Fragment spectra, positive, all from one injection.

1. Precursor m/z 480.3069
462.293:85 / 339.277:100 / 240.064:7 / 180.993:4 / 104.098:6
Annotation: Tentatively the lipid LPE 18:1 (C23H46NO7P, [M+H]+). This scan alone may not settle the call. (p = 0.67). Eluted at 19.1 min.

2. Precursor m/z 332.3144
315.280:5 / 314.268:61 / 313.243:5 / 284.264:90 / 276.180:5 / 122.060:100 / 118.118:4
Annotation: Tentative composition C19H42NO3+. This scan alone may not settle the call. Eluted at 19.3 min.

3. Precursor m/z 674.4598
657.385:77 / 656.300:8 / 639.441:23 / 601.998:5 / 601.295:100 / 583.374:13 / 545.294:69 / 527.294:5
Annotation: Tentative composition C39H64NO8+. This scan alone may not settle the call. Much of the strong signal is not assigned to this ion. Eluted at 19.3 min.

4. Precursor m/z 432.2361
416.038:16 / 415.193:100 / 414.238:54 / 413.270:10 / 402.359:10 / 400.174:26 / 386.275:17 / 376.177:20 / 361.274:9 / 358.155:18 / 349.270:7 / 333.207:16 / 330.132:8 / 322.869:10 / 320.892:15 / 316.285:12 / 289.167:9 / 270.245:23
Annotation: Tentative composition C24H34NO6+. This scan alone may not settle the call. Much of the strong signal is not assigned to this ion. Eluted at 19.3 min.

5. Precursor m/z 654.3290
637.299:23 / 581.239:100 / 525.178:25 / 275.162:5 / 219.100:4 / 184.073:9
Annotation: Tentative composition C33H54NO8P2+. (p = 0.58). Eluted at 19.3 min.
Chance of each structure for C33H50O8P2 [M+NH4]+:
CC(C)(C)c1ccc(OP2(=O)OCC3(CO2)COP(=O)(Oc2ccc(C(C)(C)C)cc2C(C)(C)C)OC3)c(C(C)(C)C)c1, p=0.33
not listed, p=0.67
Peak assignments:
184.073 = C5H15NO4P+
219.100 = C13H15O3+
525.178 = C25H35O8P2+
581.239 = C29H43O8P2+ (loss of C4H11N)

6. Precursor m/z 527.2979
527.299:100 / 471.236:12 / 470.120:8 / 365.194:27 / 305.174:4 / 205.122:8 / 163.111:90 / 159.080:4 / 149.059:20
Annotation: Likely formula C31H42O7 ([M+H]+, ion C31H43O7+). (p = 0.86). Eluted at 19.4 min.
Chance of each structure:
CC(C)(C)c1cc(CCC(=O)OCC2(COC(=O)CCc3ccc(O)c(C(C)(C)C)c3)COC2)ccc1O as [M+H]+ (in silico), p=0.17
CC(C)(C)c1cc(CCC(=O)OCC(CO)(CO)COC(=O)CCc2ccc(O)c(C(C)(C)C)c2)ccc1O as [M+H-H2O]+, p=0.10
not listed, p=0.73
Peak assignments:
149.059 = C9H9O2+
159.080 = C11H11O+
163.111 = C11H15O+
205.122 = C13H17O2+
305.174 = C18H25O4+
365.194 = C20H29O6+
471.236 = C27H35O7+ (loss of C4H8)
527.299 = precursor

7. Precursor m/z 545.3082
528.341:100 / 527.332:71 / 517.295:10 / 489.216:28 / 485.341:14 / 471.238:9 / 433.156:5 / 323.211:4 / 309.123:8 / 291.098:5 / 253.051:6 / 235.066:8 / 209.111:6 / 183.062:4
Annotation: Tentative composition C31H45O8+. This ion alone may not settle the call. Much of the strong signal is not assigned to this ion. Eluted at 19.4 min.

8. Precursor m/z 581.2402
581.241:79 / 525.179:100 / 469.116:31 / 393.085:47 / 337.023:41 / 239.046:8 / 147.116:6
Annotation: Losses from the precursor: C4H8 to 525.179. Small ions: 147.116 C11H15+. Candidate ion formulas, none certain: C30H37N4O6S+ (96% of fragment height). Eluted at 19.4 min.

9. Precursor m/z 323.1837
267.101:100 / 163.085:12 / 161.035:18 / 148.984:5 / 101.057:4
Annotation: Tentative composition C18H27O5+. This scan alone may not settle the call. Much of the strong signal is not assigned to this ion. Eluted at 19.5 min.

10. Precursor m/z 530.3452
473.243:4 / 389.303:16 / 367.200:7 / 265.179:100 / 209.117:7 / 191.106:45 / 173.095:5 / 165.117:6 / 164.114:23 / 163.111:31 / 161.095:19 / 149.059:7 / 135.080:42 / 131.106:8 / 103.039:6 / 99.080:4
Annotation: Candidate ion formulas, none certain: C31H48NO6+ (76% of fragment height). If C31H48NO6+: peaks explained: 389.303 C25H41O3+, 265.179 C16H25O3+, 209.117 C12H17O3+, 191.106 C12H15O2+, 173.095 C12H13O+, 163.111 C11H15O+, 161.095 C11H13O+, 149.059 C9H9O2+, 135.080 C9H11O+, 131.106 C7H15O2+, 103.039 C4H7O3+, 99.080 C6H11O+. Eluted at 19.5 min.

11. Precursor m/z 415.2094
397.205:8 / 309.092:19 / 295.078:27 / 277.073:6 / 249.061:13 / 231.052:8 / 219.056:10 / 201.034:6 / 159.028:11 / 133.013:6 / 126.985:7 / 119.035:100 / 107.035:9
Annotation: Composition C24H31O6+; not identified further. This scan alone may not settle the call. Eluted at 19.5 min.

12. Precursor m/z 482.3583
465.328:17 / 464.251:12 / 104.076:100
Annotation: Composition C24H53NO6P+; not identified further. This scan alone may not settle the call. Eluted at 19.5 min.

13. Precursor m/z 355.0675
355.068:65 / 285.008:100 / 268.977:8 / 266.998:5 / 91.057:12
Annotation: Likely siloxane background ion. (p = 0.95). Eluted at 19.7 min.

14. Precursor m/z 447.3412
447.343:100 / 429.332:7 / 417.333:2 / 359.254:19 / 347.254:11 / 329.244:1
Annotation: Tentative composition C26H48NaO4+. This scan alone may not settle the call. (p = 0.66). Eluted at 19.7 min.
Peak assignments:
329.244 = C20H34NaO2+
347.254 = C20H36NaO3+
359.254 = C21H36NaO3+ (loss of C5H12O)
417.333 = C25H46NaO3+ (loss of CH2O)
429.332 = C26H46NaO3+ (loss of H2O)
447.343 = precursor

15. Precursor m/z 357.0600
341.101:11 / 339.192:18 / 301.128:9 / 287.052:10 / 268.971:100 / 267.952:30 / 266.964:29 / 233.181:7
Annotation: Likely inorganic or metal-containing ion. This scan alone may not settle the call. (p = 0.78). Eluted at 19.8 min.

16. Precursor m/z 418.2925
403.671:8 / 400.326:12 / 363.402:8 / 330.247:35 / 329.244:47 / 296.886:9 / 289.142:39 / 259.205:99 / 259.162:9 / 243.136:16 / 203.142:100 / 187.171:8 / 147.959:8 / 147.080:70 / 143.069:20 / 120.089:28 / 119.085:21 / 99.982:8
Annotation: Tentative composition C25H40NO4+. This scan alone may not settle the call. (p = 0.86). Eluted at 19.8 min.
Chance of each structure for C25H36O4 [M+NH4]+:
Lenabasum, CCCCCCC(C)(C)c1cc(O)c2c(c1)OC(C)(C)C1CC=C(C(=O)O)CC21, p=0.35
not listed, p=0.65
Peak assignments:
119.085 = C9H11+
143.069 = C7H11O3+
147.080 = C10H11O+
203.142 = C14H19O+
243.136 = C16H19O2+
259.205 = C18H27O+
289.142 = C17H21O4+

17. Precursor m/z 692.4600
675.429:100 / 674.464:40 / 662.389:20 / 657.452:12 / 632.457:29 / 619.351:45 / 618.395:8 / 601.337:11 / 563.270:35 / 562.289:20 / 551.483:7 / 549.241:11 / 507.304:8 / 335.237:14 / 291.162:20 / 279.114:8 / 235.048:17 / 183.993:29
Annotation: Tentative composition C41H62N3O6+. This scan alone may not settle the call. Much of the strong signal is not assigned to this ion. Eluted at 19.8 min.

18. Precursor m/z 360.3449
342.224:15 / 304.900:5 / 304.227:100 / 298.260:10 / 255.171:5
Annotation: Composition C21H46NO3+; not identified further. This scan alone may not settle the call. Much of the strong signal is not assigned to this ion. Eluted at 19.8 min.

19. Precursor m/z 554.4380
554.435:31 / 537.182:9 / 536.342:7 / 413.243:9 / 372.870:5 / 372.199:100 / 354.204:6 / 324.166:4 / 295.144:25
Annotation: Tentative composition C32H60NO6+. This scan alone may not settle the call. Much of the strong signal is not assigned to this ion. Eluted at 19.9 min.

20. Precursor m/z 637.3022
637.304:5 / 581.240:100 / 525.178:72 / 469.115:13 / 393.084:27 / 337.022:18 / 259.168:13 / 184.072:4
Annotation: [M+H]+ of C33H50O8P2; best candidate, uncertain: CC(C)(C)c1ccc(OP2(=O)OCC3(CO2)COP(=O)(Oc2ccc(C(C)(C)C)cc2C(C)(C)C)OC3)c(C(C)(C)C)c1. This scan alone may not settle the call. (p = 0.60). Eluted at 20.0 min.
Chance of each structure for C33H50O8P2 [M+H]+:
CC(C)(C)c1ccc(OP2(=O)OCC3(CO2)COP(=O)(Oc2ccc(C(C)(C)C)cc2C(C)(C)C)OC3)c(C(C)(C)C)c1, p=0.60
not listed, p=0.40
Peak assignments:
259.168 = C17H23O2+
337.022 = C11H15O8P2+
393.084 = C15H23O8P2+
469.115 = C21H27O8P2+
525.178 = C25H35O8P2+
581.240 = C29H43O8P2+ (loss of C4H8)
637.304 = precursor

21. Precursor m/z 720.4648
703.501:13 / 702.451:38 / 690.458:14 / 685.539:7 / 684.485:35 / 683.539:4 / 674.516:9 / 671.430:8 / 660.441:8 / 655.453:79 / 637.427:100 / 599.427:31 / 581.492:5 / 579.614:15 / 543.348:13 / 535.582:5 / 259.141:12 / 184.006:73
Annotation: Tentative composition C40H66NO10+. Eluted at 20.1 min.

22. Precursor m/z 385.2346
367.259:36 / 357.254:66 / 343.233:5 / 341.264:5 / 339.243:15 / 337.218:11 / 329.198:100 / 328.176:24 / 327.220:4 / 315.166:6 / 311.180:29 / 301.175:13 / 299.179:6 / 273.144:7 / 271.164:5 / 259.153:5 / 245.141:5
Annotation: Tentative composition C24H33O4+. This scan alone may not settle the call. Much of the strong signal is not assigned to this ion. Eluted at 20.1 min.

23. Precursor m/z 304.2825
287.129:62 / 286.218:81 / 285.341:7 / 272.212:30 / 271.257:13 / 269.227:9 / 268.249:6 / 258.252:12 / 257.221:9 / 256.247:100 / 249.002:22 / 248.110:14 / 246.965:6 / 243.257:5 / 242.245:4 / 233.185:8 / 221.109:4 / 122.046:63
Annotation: Tentative composition C17H38NO3+. This scan alone may not settle the call. Much of the strong signal is not assigned to this ion. Eluted at 20.1 min.

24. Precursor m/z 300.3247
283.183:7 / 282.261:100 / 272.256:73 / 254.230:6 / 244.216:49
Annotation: Composition C19H42NO+; not identified further. This scan alone may not settle the call. Much of the strong signal is not assigned to this ion. Eluted at 20.3 min.

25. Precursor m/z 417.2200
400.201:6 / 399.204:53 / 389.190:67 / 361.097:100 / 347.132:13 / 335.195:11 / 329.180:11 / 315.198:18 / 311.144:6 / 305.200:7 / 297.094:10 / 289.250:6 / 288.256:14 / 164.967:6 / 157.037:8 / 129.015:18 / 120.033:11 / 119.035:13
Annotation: Losses from the precursor: C2H4 to 389.190. Small ions: 119.035 C5H3N4+. Eluted at 20.3 min.

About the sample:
Organism: Homo sapiens
Mass spectrometer: LTQ Orbitrap Velos
Preparation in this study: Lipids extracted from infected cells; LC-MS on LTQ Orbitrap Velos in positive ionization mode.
Time: 72 h post-infection
Method: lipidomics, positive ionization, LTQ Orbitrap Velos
Treatment: icSARS-CoV delta ORF6 mutant infection
Dose: MOI 5
Strain: 2B4
Material: cells
Study: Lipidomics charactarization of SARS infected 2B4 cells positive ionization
Tags: proteomics
Accession: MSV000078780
